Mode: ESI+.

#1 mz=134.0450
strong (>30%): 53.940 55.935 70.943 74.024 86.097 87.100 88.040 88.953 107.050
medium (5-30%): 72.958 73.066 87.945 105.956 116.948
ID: [M+H]+ of C4H7NO4; best candidate, uncertain: Aspartic acid, NC(CC(=O)O)C(=O)O. Some main peaks are unassigned, so the spectrum may be mixed. It comes off at 2.6 min.

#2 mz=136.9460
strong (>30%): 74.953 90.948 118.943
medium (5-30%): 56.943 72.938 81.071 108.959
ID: Reads as inorganic or metal-containing ion. It comes off at 2.6 min.

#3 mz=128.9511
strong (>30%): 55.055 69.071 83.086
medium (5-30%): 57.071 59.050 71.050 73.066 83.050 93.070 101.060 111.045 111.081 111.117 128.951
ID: Best ion formula, uncertain: C2H3Cl2O2+. This spectrum alone may not be enough to confirm it. Some main peaks are unassigned, so the spectrum may be mixed. It comes off at 2.6 min.

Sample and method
Organism: Mus musculus
Instrument: Q-Exactive
Study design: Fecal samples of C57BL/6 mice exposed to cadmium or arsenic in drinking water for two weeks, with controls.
Medium: drinking water
Strain: C57BL/6
Time: 2 weeks exposure
Method: nanoLC Q-Exactive positive DDA
Material: feces
Title: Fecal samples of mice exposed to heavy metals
